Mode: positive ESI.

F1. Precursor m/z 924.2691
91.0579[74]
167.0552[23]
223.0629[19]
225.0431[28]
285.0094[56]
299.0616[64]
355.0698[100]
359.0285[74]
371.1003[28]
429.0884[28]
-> Likely siloxane background ion. (p = 0.95). Retention time: 761 s.

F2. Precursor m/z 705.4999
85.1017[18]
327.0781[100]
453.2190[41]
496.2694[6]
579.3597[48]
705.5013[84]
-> Ion C45H70O4P+, likely [M+H]+ of C45H69O4P; structure open. (p = 0.74). Retention time: 754 s.
Fragment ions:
- 85.1017: C6H13+
- 327.0781: C18H16O4P+
- 453.2190: C27H34O4P+
- 579.3597: C36H52O4P+
- 705.5013: precursor
Possible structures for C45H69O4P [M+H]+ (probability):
- 16% tris(2-nonylphenyl) phosphate, CCCCCCCCCc1ccccc1OP(=O)(Oc1ccccc1CCCCCCCCC)Oc1ccccc1CCCCCCCCC
- 6% CCCCCCC(C)(C)c1ccc(OP(=O)(Oc2ccc(C(C)(C)CCCCCC)cc2)Oc2ccc(C(C)(C)CCCCCC)cc2)cc1 (in silico)
- 5% tris(4-nonylphenyl) phosphate, CCCCCCCCCc1ccc(OP(=O)(Oc2ccc(CCCCCCCCC)cc2)Oc2ccc(CCCCCCCCC)cc2)cc1
- 73% none of these

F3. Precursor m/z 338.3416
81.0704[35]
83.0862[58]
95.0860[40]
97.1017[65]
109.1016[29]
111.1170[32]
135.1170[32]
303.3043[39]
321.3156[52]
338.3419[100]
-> Ion C22H44NO+, likely [M+H]+ of C22H43NO; structure open. Class: Fatty Acyls. (p = 0.97). Retention time: 757 s.
Fragment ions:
- 81.0704: C6H9+
- 83.0862: C6H11+
- 95.0860: C7H11+
- 97.1017: C7H13+
- 109.1016: C8H13+
- 111.1170: C8H15+
- 135.1170: C10H15+
- 303.3043: C22H39+ loss of H2O + NH3
- 321.3156: C22H41O+ loss of NH3
- 338.3419: precursor

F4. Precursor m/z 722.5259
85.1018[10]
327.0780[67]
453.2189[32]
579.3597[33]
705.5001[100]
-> Ion formula probably C45H73NO4P+. (p = 0.51). Retention time: 771 s.
Fragment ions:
- 85.1018: C6H13+
- 327.0780: C18H16O4P+
- 453.2189: C27H34O4P+
- 579.3597: C36H52O4P+
- 705.5001: C45H70O4P+ loss of NH3
Possible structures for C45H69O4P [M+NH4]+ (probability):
- 20% tris(4-nonylphenyl) phosphate, CCCCCCCCCc1ccc(OP(=O)(Oc2ccc(CCCCCCCCC)cc2)Oc2ccc(CCCCCCCCC)cc2)cc1
- 5% tris(2-nonylphenyl) phosphate, CCCCCCCCCc1ccccc1OP(=O)(Oc1ccccc1CCCCCCCCC)Oc1ccccc1CCCCCCCCC
- 3% (3-nonylphenyl) bis(4-nonylphenyl) phosphate, CCCCCCCCCc1ccc(OP(=O)(Oc2ccc(CCCCCCCCC)cc2)Oc2cccc(CCCCCCCCC)c2)cc1
- 3% CC(C)CCCCCCc1ccc(OP(=O)(Oc2ccc(CCCCCCC(C)C)cc2)Oc2ccc(CCCCCCC(C)C)cc2)cc1 (in silico)
- 69% none of these

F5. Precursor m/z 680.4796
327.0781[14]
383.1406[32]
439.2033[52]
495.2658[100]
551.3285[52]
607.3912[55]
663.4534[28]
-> Likely Tris(2,4-di-tert-butylphenyl)phosphate, CC(C)(C)c1ccc(OP(=O)(Oc2ccc(C(C)(C)C)cc2C(C)(C)C)Oc2ccc(C(C)(C)C)cc2C(C)(C)C)c(C(C)(C)C)c1 (C42H63O4P, [M+NH4]+). Class: Organic phosphoric acids and derivatives. (p = 0.84). Retention time: 768 s.
Fragment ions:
- 327.0781: C18H16O4P+
- 383.1406: C22H24O4P+
- 439.2033: C26H32O4P+
- 495.2658: C30H40O4P+
- 551.3285: C34H48O4P+
- 607.3912: C38H56O4P+ loss of C4H11N
- 663.4534: C42H64O4P+ loss of NH3
Possible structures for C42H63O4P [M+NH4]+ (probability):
- 84% Tris(2,4-di-tert-butylphenyl)phosphate, CC(C)(C)c1ccc(OP(=O)(Oc2ccc(C(C)(C)C)cc2C(C)(C)C)Oc2ccc(C(C)(C)C)cc2C(C)(C)C)c(C(C)(C)C)c1
- 16% none of these

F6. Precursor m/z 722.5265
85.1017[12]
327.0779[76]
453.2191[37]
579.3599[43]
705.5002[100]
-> Ion formula probably C45H73NO4P+. (p = 0.51). Retention time: 765 s.
Fragment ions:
- 85.1017: C6H13+
- 327.0779: C18H16O4P+
- 453.2191: C27H34O4P+
- 579.3599: C36H52O4P+
- 705.5002: C45H70O4P+ loss of NH3
Possible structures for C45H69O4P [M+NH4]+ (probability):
- 20% tris(4-nonylphenyl) phosphate, CCCCCCCCCc1ccc(OP(=O)(Oc2ccc(CCCCCCCCC)cc2)Oc2ccc(CCCCCCCCC)cc2)cc1
- 5% tris(2-nonylphenyl) phosphate, CCCCCCCCCc1ccccc1OP(=O)(Oc1ccccc1CCCCCCCCC)Oc1ccccc1CCCCCCCCC
- 3% (3-nonylphenyl) bis(4-nonylphenyl) phosphate, CCCCCCCCCc1ccc(OP(=O)(Oc2ccc(CCCCCCCCC)cc2)Oc2cccc(CCCCCCCCC)c2)cc1
- 3% CC(C)CCCCCCc1ccc(OP(=O)(Oc2ccc(CCCCCCC(C)C)cc2)Oc2ccc(CCCCCCC(C)C)cc2)cc1 (in silico)
- 69% none of these

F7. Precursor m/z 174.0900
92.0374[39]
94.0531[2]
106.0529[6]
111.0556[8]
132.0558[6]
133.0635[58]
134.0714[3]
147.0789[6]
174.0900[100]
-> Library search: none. Formula: undetermined. Low-mass fragments fit 132.0558 C7H6N3+. Retention time: 769 s.

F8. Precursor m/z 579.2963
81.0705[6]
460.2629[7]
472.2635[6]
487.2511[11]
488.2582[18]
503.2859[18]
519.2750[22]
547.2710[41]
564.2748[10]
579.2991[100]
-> Ion C35H39N4O4+, likely [M+H]+ of C35H38N4O4; structure open. Class: Tetrapyrroles and derivatives. A better scan would help confirm this. (p = 0.88). Retention time: 753 s.
Fragment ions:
- 81.0705: C6H9+
- 460.2629: C33H34NO+
- 472.2635: C34H34NO+
- 487.2511: C34H33NO2+•
- 488.2582: C34H34NO2+ loss of CH5N3O2
- 519.2750: C33H35N4O2+ loss of C2H4O2
- 547.2710: C34H35N4O3+ loss of CH4O
- 564.2748: C34H36N4O4+•
- 579.2991: precursor
Possible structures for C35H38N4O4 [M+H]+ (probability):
- 10% CCC1=C(C)C2=NC1=CC1=C(C)C3=C(O)CC(=C4NC(=C(C)C5=NC(=C2)C(C(C)=O)=C5C)C(C)C4CCC(=O)OC)C3=N1
- 4% CCC(O)=C1C2=NC(=C1C)C=C1NC(=C3CC(=O)C4=C(C)C(=CC5=NC(=C2)C(C)=C5CC)N=C34)C(CCC(=O)OC)C1C
- 86% none of these

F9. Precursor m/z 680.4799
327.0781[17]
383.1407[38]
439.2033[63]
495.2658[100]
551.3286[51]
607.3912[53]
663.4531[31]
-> Likely Tris(2,4-di-tert-butylphenyl)phosphate, CC(C)(C)c1ccc(OP(=O)(Oc2ccc(C(C)(C)C)cc2C(C)(C)C)Oc2ccc(C(C)(C)C)cc2C(C)(C)C)c(C(C)(C)C)c1 (C42H63O4P, [M+NH4]+). Class: Organic phosphoric acids and derivatives. (p = 0.84). Retention time: 773 s.
Fragment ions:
- 327.0781: C18H16O4P+
- 383.1407: C22H24O4P+
- 439.2033: C26H32O4P+
- 495.2658: C30H40O4P+
- 551.3286: C34H48O4P+
- 607.3912: C38H56O4P+ loss of C4H11N
- 663.4531: C42H64O4P+ loss of NH3
Possible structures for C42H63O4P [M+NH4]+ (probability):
- 84% Tris(2,4-di-tert-butylphenyl)phosphate, CC(C)(C)c1ccc(OP(=O)(Oc2ccc(C(C)(C)C)cc2C(C)(C)C)Oc2ccc(C(C)(C)C)cc2C(C)(C)C)c(C(C)(C)C)c1
- 16% none of these

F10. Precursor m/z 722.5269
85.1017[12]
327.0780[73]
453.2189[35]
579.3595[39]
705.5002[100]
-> Ion formula probably C45H73NO4P+. (p = 0.51). Retention time: 771 s.
Fragment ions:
- 85.1017: C6H13+
- 327.0780: C18H16O4P+
- 453.2189: C27H34O4P+
- 579.3595: C36H52O4P+
- 705.5002: C45H70O4P+ loss of NH3
Possible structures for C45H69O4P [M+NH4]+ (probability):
- 20% tris(4-nonylphenyl) phosphate, CCCCCCCCCc1ccc(OP(=O)(Oc2ccc(CCCCCCCCC)cc2)Oc2ccc(CCCCCCCCC)cc2)cc1
- 5% tris(2-nonylphenyl) phosphate, CCCCCCCCCc1ccccc1OP(=O)(Oc1ccccc1CCCCCCCCC)Oc1ccccc1CCCCCCCCC
- 3% (3-nonylphenyl) bis(4-nonylphenyl) phosphate, CCCCCCCCCc1ccc(OP(=O)(Oc2ccc(CCCCCCCCC)cc2)Oc2cccc(CCCCCCCCC)c2)cc1
- 3% CC(C)CCCCCCc1ccc(OP(=O)(Oc2ccc(CCCCCCC(C)C)cc2)Oc2ccc(CCCCCCC(C)C)cc2)cc1 (in silico)
- 69% none of these

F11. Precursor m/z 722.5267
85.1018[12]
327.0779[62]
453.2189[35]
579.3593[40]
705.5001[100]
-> Ion formula probably C45H73NO4P+. (p = 0.51). Retention time: 777 s.
Fragment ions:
- 85.1018: C6H13+
- 327.0779: C18H16O4P+
- 453.2189: C27H34O4P+
- 579.3593: C36H52O4P+
- 705.5001: C45H70O4P+ loss of NH3
Possible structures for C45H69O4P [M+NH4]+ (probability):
- 20% tris(4-nonylphenyl) phosphate, CCCCCCCCCc1ccc(OP(=O)(Oc2ccc(CCCCCCCCC)cc2)Oc2ccc(CCCCCCCCC)cc2)cc1
- 5% tris(2-nonylphenyl) phosphate, CCCCCCCCCc1ccccc1OP(=O)(Oc1ccccc1CCCCCCCCC)Oc1ccccc1CCCCCCCCC
- 3% (3-nonylphenyl) bis(4-nonylphenyl) phosphate, CCCCCCCCCc1ccc(OP(=O)(Oc2ccc(CCCCCCCCC)cc2)Oc2cccc(CCCCCCCCC)c2)cc1
- 3% CC(C)CCCCCCc1ccc(OP(=O)(Oc2ccc(CCCCCCC(C)C)cc2)Oc2ccc(CCCCCCC(C)C)cc2)cc1 (in silico)
- 69% none of these

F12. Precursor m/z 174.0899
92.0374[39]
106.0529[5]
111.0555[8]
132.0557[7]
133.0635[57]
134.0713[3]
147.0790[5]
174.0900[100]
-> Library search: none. Formula: undetermined. Low-mass fragments fit 132.0557 C7H6N3+. Retention time: 763 s.

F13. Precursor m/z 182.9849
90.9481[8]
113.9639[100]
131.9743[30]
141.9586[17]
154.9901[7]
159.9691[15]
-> Likely inorganic or metal-containing ion. (p = 0.80). Retention time: 790 s.

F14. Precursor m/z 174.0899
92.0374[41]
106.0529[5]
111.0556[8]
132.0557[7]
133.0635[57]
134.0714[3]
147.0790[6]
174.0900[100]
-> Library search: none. Formula: undetermined. Losses from the precursor: HCN to 147.0790. Low-mass fragments fit 134.0714 C7H8N3+, 132.0557 C7H6N3+. Retention time: 758 s.

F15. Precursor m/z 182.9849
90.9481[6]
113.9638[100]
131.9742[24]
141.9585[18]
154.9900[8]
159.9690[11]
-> Likely inorganic or metal-containing ion. (p = 0.80). Retention time: 785 s.

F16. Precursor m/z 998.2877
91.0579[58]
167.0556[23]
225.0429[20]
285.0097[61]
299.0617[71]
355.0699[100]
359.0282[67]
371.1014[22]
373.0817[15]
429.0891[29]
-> Likely siloxane background ion. (p = 0.95). Retention time: 774 s.

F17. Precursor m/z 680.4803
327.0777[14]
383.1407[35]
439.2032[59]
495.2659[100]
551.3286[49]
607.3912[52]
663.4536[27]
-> Likely Tris(2,4-di-tert-butylphenyl)phosphate, CC(C)(C)c1ccc(OP(=O)(Oc2ccc(C(C)(C)C)cc2C(C)(C)C)Oc2ccc(C(C)(C)C)cc2C(C)(C)C)c(C(C)(C)C)c1 (C42H63O4P, [M+NH4]+). Class: Organic phosphoric acids and derivatives. (p = 0.84). Retention time: 756 s.
Fragment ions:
- 327.0777: C18H16O4P+
- 383.1407: C22H24O4P+
- 439.2032: C26H32O4P+
- 495.2659: C30H40O4P+
- 551.3286: C34H48O4P+
- 607.3912: C38H56O4P+ loss of C4H11N
- 663.4536: C42H64O4P+ loss of NH3
Possible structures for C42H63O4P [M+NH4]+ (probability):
- 84% Tris(2,4-di-tert-butylphenyl)phosphate, CC(C)(C)c1ccc(OP(=O)(Oc2ccc(C(C)(C)C)cc2C(C)(C)C)Oc2ccc(C(C)(C)C)cc2C(C)(C)C)c(C(C)(C)C)c1
- 16% none of these

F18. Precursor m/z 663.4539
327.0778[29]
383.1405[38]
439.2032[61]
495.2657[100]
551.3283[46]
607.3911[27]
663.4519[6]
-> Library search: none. Formula candidates: C42H64O4P+ (score 0.51, explains 100%). The first would be C42H63O4P as [M+H]+. Under C42H64O4P+: assigned ions: 607.3911 C38H56O4P+, 551.3283 C34H48O4P+, 495.2657 C30H40O4P+, 439.2032 C26H32O4P+, 383.1405 C22H24O4P+, 327.0778 C18H16O4P+. Losses from the precursor: C4H8 to 607.3911. Retention time: 756 s.

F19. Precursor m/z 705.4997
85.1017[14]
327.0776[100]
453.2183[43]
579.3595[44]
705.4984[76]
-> Ion formula probably C45H70O4P+. Class: Organic phosphoric acids and derivatives. (p = 0.67). Retention time: 777 s.
Fragment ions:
- 85.1017: C6H13+
- 327.0776: C18H16O4P+
- 453.2183: C27H34O4P+
- 579.3595: C36H52O4P+
- 705.4984: precursor
Possible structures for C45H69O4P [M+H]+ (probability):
- 9% tris(2-nonylphenyl) phosphate, CCCCCCCCCc1ccccc1OP(=O)(Oc1ccccc1CCCCCCCCC)Oc1ccccc1CCCCCCCCC
- 7% tris[2-(7-methyloctyl)phenyl] phosphate, CC(C)CCCCCCc1ccccc1OP(=O)(Oc1ccccc1CCCCCCC(C)C)Oc1ccccc1CCCCCCC(C)C
- 7% tris(4-nonylphenyl) phosphate, CCCCCCCCCc1ccc(OP(=O)(Oc2ccc(CCCCCCCCC)cc2)Oc2ccc(CCCCCCCCC)cc2)cc1
- 4% CCCCCCC(C)(C)c1ccc(OP(=O)(Oc2ccc(C(C)(C)CCCCCC)cc2)Oc2ccc(C(C)(C)CCCCCC)cc2)cc1 (in silico)
- 73% none of these

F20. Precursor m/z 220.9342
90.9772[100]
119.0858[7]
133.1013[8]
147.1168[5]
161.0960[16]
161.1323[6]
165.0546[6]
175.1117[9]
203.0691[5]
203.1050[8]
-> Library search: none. Formula: undetermined. Retention time: 789 s.

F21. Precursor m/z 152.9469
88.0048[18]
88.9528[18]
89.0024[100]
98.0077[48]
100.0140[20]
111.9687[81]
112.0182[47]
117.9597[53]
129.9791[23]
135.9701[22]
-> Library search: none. Formula: undetermined. Retention time: 790 s.

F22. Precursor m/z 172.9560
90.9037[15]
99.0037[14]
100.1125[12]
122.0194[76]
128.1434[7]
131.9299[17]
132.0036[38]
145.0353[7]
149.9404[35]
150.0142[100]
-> Likely iron adduct ion: FeC4H6N2Cl+. A better scan would help confirm this. (p = 0.95). Retention time: 786 s.

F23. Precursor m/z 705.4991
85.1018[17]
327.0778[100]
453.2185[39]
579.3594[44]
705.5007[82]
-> Ion formula probably C45H70O4P+. (p = 0.67). Retention time: 771 s.
Fragment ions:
- 85.1018: C6H13+
- 327.0778: C18H16O4P+
- 453.2185: C27H34O4P+
- 579.3594: C36H52O4P+
- 705.5007: precursor
Possible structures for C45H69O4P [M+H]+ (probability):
- 9% tris(2-nonylphenyl) phosphate, CCCCCCCCCc1ccccc1OP(=O)(Oc1ccccc1CCCCCCCCC)Oc1ccccc1CCCCCCCCC
- 7% tris[2-(7-methyloctyl)phenyl] phosphate, CC(C)CCCCCCc1ccccc1OP(=O)(Oc1ccccc1CCCCCCC(C)C)Oc1ccccc1CCCCCCC(C)C
- 7% tris(4-nonylphenyl) phosphate, CCCCCCCCCc1ccc(OP(=O)(Oc2ccc(CCCCCCCCC)cc2)Oc2ccc(CCCCCCCCC)cc2)cc1
- 4% CCCCCCC(C)(C)c1ccc(OP(=O)(Oc2ccc(C(C)(C)CCCCCC)cc2)Oc2ccc(C(C)(C)CCCCCC)cc2)cc1 (in silico)
- 73% none of these

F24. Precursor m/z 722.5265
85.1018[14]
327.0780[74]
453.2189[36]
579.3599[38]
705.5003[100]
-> Ion formula probably C45H73NO4P+. (p = 0.51). Retention time: 753 s.
Fragment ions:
- 85.1018: C6H13+
- 327.0780: C18H16O4P+
- 453.2189: C27H34O4P+
- 579.3599: C36H52O4P+
- 705.5003: C45H70O4P+ loss of NH3
Possible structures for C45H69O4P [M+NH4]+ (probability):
- 20% tris(4-nonylphenyl) phosphate, CCCCCCCCCc1ccc(OP(=O)(Oc2ccc(CCCCCCCCC)cc2)Oc2ccc(CCCCCCCCC)cc2)cc1
- 5% tris(2-nonylphenyl) phosphate, CCCCCCCCCc1ccccc1OP(=O)(Oc1ccccc1CCCCCCCCC)Oc1ccccc1CCCCCCCCC
- 3% (3-nonylphenyl) bis(4-nonylphenyl) phosphate, CCCCCCCCCc1ccc(OP(=O)(Oc2ccc(CCCCCCCCC)cc2)Oc2cccc(CCCCCCCCC)c2)cc1
- 3% CC(C)CCCCCCc1ccc(OP(=O)(Oc2ccc(CCCCCCC(C)C)cc2)Oc2ccc(CCCCCCC(C)C)cc2)cc1 (in silico)
- 69% none of these

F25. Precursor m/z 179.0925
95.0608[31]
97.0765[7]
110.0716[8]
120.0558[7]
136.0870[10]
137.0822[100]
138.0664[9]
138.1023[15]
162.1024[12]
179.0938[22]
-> Ion C8H11N4O+, likely [M+H]+ of C8H10N4O; structure open. (p = 0.81). Retention time: 773 s.
Fragment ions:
- 95.0608: C5H7N2+ loss of C3H4N2O
- 97.0765: C5H9N2+ loss of C3H2N2O
- 110.0716: C5H8N3+ loss of C3H3NO
- 120.0558: C6H6N3+ loss of C2H5NO
- 136.0870: C7H10N3+ loss of HNCO
- 137.0822: C6H9N4+ loss of C2H2O
- 138.0664: C6H8N3O+ loss of C2H3N
- 179.0938: precursor

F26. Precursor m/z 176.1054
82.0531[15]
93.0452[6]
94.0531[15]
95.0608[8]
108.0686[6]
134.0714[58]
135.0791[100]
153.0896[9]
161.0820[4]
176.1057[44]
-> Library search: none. Formula: undetermined. Low-mass fragments fit 134.0714 C7H8N3+. Retention time: 775 s.

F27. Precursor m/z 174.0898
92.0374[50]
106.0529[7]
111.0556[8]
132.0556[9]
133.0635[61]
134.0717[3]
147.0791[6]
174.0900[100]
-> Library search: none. Formula: undetermined. Low-mass fragments fit 132.0556 C7H6N3+. Retention time: 781 s.

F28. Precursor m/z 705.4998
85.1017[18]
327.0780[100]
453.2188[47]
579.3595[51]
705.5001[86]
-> Ion C45H70O4P+, likely [M+H]+ of C45H69O4P; structure open. (p = 0.75). Retention time: 760 s.
Fragment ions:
- 85.1017: C6H13+
- 327.0780: C18H16O4P+
- 453.2188: C27H34O4P+
- 579.3595: C36H52O4P+
- 705.5001: precursor
Possible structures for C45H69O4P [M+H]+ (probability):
- 16% tris(2-nonylphenyl) phosphate, CCCCCCCCCc1ccccc1OP(=O)(Oc1ccccc1CCCCCCCCC)Oc1ccccc1CCCCCCCCC
- 6% CCCCCCC(C)(C)c1ccc(OP(=O)(Oc2ccc(C(C)(C)CCCCCC)cc2)Oc2ccc(C(C)(C)CCCCCC)cc2)cc1 (in silico)
- 5% tris(4-nonylphenyl) phosphate, CCCCCCCCCc1ccc(OP(=O)(Oc2ccc(CCCCCCCCC)cc2)Oc2ccc(CCCCCCCCC)cc2)cc1
- 73% none of these

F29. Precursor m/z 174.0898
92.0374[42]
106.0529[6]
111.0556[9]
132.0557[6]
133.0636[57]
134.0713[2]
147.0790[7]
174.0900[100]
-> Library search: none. Formula: undetermined. Losses from the precursor: HCN to 147.0790. Low-mass fragments fit 132.0557 C7H6N3+. Retention time: 775 s.

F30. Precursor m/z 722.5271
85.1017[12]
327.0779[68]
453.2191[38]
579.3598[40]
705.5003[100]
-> Ion formula probably C45H73NO4P+. (p = 0.51). Retention time: 760 s.
Fragment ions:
- 85.1017: C6H13+
- 327.0779: C18H16O4P+
- 453.2191: C27H34O4P+
- 579.3598: C36H52O4P+
- 705.5003: C45H70O4P+ loss of NH3
Possible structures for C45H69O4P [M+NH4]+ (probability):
- 20% tris(4-nonylphenyl) phosphate, CCCCCCCCCc1ccc(OP(=O)(Oc2ccc(CCCCCCCCC)cc2)Oc2ccc(CCCCCCCCC)cc2)cc1
- 5% tris(2-nonylphenyl) phosphate, CCCCCCCCCc1ccccc1OP(=O)(Oc1ccccc1CCCCCCCCC)Oc1ccccc1CCCCCCCCC
- 3% (3-nonylphenyl) bis(4-nonylphenyl) phosphate, CCCCCCCCCc1ccc(OP(=O)(Oc2ccc(CCCCCCCCC)cc2)Oc2cccc(CCCCCCCCC)c2)cc1
- 3% CC(C)CCCCCCc1ccc(OP(=O)(Oc2ccc(CCCCCCC(C)C)cc2)Oc2ccc(CCCCCCC(C)C)cc2)cc1 (in silico)
- 69% none of these

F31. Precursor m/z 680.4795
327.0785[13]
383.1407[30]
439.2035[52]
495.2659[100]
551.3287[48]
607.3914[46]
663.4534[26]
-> Likely Tris(2,4-di-tert-butylphenyl)phosphate, CC(C)(C)c1ccc(OP(=O)(Oc2ccc(C(C)(C)C)cc2C(C)(C)C)Oc2ccc(C(C)(C)C)cc2C(C)(C)C)c(C(C)(C)C)c1 (C42H63O4P, [M+NH4]+). Class: Organic phosphoric acids and derivatives. (p = 0.84). Retention time: 778 s.
Fragment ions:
- 327.0785: C18H16O4P+
- 383.1407: C22H24O4P+
- 439.2035: C26H32O4P+
- 495.2659: C30H40O4P+
- 551.3287: C34H48O4P+
- 607.3914: C38H56O4P+ loss of C4H11N
- 663.4534: C42H64O4P+ loss of NH3
Possible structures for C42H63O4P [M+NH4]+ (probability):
- 84% Tris(2,4-di-tert-butylphenyl)phosphate, CC(C)(C)c1ccc(OP(=O)(Oc2ccc(C(C)(C)C)cc2C(C)(C)C)Oc2ccc(C(C)(C)C)cc2C(C)(C)C)c(C(C)(C)C)c1
- 16% none of these

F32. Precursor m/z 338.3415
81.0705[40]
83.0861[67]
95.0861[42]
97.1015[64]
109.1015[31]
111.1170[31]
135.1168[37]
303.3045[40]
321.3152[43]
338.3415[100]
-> Ion C22H44NO+, likely [M+H]+ of C22H43NO; structure open. Class: Fatty Acyls. (p = 0.97). Retention time: 763 s.
Fragment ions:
- 81.0705: C6H9+
- 83.0861: C6H11+
- 95.0861: C7H11+
- 97.1015: C7H13+
- 109.1015: C8H13+
- 111.1170: C8H15+
- 135.1168: C10H15+
- 303.3045: C22H39+ loss of H2O + NH3
- 321.3152: C22H41O+ loss of NH3
- 338.3415: precursor

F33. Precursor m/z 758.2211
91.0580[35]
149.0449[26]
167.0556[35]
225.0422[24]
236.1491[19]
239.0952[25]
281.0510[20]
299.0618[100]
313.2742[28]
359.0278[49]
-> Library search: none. Formula: undetermined. Low-mass fragments fit 149.0449 C5H9O5+. Retention time: 759 s.

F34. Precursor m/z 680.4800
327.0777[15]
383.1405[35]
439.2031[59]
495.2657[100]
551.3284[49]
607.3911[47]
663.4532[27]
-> Likely Tris(2,4-di-tert-butylphenyl)phosphate, CC(C)(C)c1ccc(OP(=O)(Oc2ccc(C(C)(C)C)cc2C(C)(C)C)Oc2ccc(C(C)(C)C)cc2C(C)(C)C)c(C(C)(C)C)c1 (C42H63O4P, [M+NH4]+). Class: Organic phosphoric acids and derivatives. (p = 0.84). Retention time: 762 s.
Fragment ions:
- 327.0777: C18H16O4P+
- 383.1405: C22H24O4P+
- 439.2031: C26H32O4P+
- 495.2657: C30H40O4P+
- 551.3284: C34H48O4P+
- 607.3911: C38H56O4P+ loss of C4H11N
- 663.4532: C42H64O4P+ loss of NH3
Possible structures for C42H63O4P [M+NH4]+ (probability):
- 84% Tris(2,4-di-tert-butylphenyl)phosphate, CC(C)(C)c1ccc(OP(=O)(Oc2ccc(C(C)(C)C)cc2C(C)(C)C)Oc2ccc(C(C)(C)C)cc2C(C)(C)C)c(C(C)(C)C)c1
- 16% none of these

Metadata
Source given for the study: environmental samples
Acquired on: Q Exactive
Study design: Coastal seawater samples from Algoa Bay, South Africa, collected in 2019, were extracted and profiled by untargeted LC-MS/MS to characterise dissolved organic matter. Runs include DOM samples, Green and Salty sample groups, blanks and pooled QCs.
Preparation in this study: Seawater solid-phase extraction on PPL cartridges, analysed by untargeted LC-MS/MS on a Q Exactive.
Extract: PPL solid-phase extraction
Material: coastal sea water DOM
Study: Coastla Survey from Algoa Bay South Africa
